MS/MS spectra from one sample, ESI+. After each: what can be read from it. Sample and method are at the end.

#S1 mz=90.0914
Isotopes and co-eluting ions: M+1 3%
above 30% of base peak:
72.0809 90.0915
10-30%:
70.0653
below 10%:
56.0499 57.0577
Likely Dimethylethanolamine, CN(C)CCO (C4H11NO, [M+H]+). Likely class: Organonitrogen compounds. Estimated probability 0.77. Retention 938 s. Energy setting: 53.
Ranked candidates for C4H11NO [M+H]+: Dimethylethanolamine, CN(C)CCO (0.77); none of these (0.23)

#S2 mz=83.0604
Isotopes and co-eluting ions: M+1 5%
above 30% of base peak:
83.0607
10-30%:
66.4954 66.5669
Composition C4H7N2+; not identified further. This scan alone may not settle the call. Retention 934 s. Energy setting: 53.

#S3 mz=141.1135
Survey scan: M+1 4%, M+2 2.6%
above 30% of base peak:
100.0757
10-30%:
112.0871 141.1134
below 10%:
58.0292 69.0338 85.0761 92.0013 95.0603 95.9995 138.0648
Main product ions: 112.0871 C5H10N3+, 85.0761 C4H9N2+. Composition C6H13N4+; not identified further. Retention 938 s. Energy setting: 53.

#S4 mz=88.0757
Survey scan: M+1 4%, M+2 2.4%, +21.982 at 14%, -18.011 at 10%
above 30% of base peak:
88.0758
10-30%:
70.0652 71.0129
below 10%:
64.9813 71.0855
C4H10NO+; most likely C4H9NO as [M+H]+. No structure assigned. This scan alone may not settle the call. Estimated probability 0.80. Retention 928 s. Energy setting: 53.

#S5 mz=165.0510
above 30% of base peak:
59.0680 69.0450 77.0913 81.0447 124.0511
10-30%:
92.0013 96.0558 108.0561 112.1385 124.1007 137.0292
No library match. Formula: undetermined. The spectrum may be mixed. Retention 935 s. Energy setting: 53.

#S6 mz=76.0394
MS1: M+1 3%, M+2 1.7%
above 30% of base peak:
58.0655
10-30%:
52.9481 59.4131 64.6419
Composition C2H6NO2+; not identified further. This scan alone may not settle the call. Much of the strong signal is not assigned to this ion. Retention 935 s. Energy setting: 53.

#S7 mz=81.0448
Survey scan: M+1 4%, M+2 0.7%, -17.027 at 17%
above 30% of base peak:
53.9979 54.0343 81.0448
C4H5N2+; most likely C4H4N2 as [M+H]+. No structure assigned. Estimated probability 0.88. Retention 931 s. Energy setting: 53.
Ranked candidates for C4H4N2 [M+H]+: Pyrimidine, c1cncnc1 (0.29); Pyridazine, c1ccnnc1 (0.07); Pyrazine, c1cnccn1 (0.07); none of these (0.57)

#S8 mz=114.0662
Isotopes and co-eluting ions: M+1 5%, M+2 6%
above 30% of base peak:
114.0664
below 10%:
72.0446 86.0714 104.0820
Likely Creatinine, CN1CC(=O)NC1=N (C4H7N3O, [M+H]+). Estimated probability 0.71. Retention 931 s. Energy setting: 53.
Ranked candidates: Creatinine, CN1CC(=O)NC1=N as [M+H]+ (0.71); Creatine, CN(CC(=O)O)C(=N)N as [M+H-H2O]+ (0.05); none of these (0.24)

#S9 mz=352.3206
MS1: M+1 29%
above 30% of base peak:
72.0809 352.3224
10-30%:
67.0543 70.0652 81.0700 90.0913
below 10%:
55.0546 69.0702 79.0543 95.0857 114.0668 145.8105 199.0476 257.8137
Peaks explained: 72.0809 C4H10N+, 67.0543 C5H7+. Tentatively 2-(dimethylamino)ethyl (9Z,12Z)-octadeca-9,12-dienoate, CCCCCC=CCC=CCCCCCCCC(=O)OCCN(C)C or a related isomer (C22H41NO2, [M+H]+). Likely class: Fatty Acyls. Estimated probability 0.56. Retention 932 s. Energy setting: 53.
Ranked candidates for C22H41NO2 [M+H]+: 2-(dimethylamino)ethyl (9Z,12Z)-octadeca-9,12-dienoate, CCCCCC=CCC=CCCCCCCCC(=O)OCCN(C)C (0.56); N-(1-hydroxybutan-2-yl)octadeca-9,12-dienamide, CCCCCC=CCC=CCCCCCCCC(=O)NC(CC)CO (0.05); none of these (0.39)

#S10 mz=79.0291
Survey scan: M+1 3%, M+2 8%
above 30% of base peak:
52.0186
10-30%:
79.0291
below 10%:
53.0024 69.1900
C4H3N2+; most likely C4H2N2 as [M+H]+. No structure assigned. Estimated probability 0.84. Retention 928 s. Energy setting: 53.

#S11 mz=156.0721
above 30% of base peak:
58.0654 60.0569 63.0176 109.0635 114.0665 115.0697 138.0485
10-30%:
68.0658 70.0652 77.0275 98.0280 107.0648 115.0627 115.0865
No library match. Formula: undetermined. Retention 938 s. Energy setting: 53.

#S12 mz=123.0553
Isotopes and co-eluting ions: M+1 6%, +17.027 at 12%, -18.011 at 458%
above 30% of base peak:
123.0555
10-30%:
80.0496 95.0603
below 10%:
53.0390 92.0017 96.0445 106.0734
Tentatively Nicotinamide, NC(=O)c1cccnc1 (C6H6N2O, [M+H]+). Likely class: Pyridines and derivatives. Estimated probability 0.62. Retention 932 s. Energy setting: 53.
Ranked candidates for C6H6N2O [M+H]+: Nicotinamide, NC(=O)c1cccnc1 (0.62); none of these (0.38)

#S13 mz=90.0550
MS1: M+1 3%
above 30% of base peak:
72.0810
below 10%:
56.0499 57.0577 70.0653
Composition C3H8NO2+; not identified further. May be an in-source fragment. Much of the strong signal is not assigned to this ion. Retention 928 s. Energy setting: 53.

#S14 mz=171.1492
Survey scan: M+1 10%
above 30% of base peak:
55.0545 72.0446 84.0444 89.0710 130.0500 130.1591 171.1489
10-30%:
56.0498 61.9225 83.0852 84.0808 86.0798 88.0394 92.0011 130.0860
Tentatively 3-Cyclohexyl-1,1-dimethylurea, CN(C)C(=O)NC1CCCCC1 (C9H18N2O, [M+H]+). Estimated probability 0.61. Retention 932 s. Energy setting: 53.
Ranked candidates for C9H18N2O [M+H]+: 3-Cyclohexyl-1,1-dimethylurea, CN(C)C(=O)NC1CCCCC1 (0.61); N,N,4,4,6-pentamethyl-5,6-dihydro-1,3-oxazin-2-amine, CC1CC(C)(C)N=C(N(C)C)O1 (0.10); none of these (0.29)

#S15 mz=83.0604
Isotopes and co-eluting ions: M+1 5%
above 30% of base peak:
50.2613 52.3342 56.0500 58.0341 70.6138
Composition C4H7N2+; not identified further. This scan alone may not settle the call. Much of the strong signal is not assigned to this ion. Retention 934 s. Energy setting: 53.

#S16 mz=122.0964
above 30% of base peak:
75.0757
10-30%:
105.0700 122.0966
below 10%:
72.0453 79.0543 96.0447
Composition C8H12N+; not identified further. Much of the strong signal is not assigned to this ion. The spectrum may be mixed. Retention 938 s. Energy setting: 53.

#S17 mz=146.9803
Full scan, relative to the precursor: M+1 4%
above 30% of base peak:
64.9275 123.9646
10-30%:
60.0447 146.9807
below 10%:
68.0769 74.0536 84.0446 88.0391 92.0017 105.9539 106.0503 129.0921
Reads as inorganic or metal-containing ion. Estimated probability 0.80. Retention 928 s. Energy setting: 53.

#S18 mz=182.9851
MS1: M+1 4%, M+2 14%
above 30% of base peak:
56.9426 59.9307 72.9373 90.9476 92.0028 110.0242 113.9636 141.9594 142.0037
Reads as inorganic or metal-containing ion. Estimated probability 0.80. Retention 928 s. Energy setting: 53.

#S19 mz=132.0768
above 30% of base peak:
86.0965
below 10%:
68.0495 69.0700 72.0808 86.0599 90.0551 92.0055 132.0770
Composition C4H10N3O2+; not identified further. Much of the strong signal is not assigned to this ion. The spectrum may be mixed. Retention 929 s. Energy setting: 53.

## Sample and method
Instrument: Thermo Q Exactive Orbitrap
Run type: pooled QC
Sample metadata: sample source: Quality Control; material: Duodenum; treatment group: Quality Control; chromatography: HILIC; Merck SeQuant ZIC-HILIC (150 x 2.1 mm, 5 µm)
Data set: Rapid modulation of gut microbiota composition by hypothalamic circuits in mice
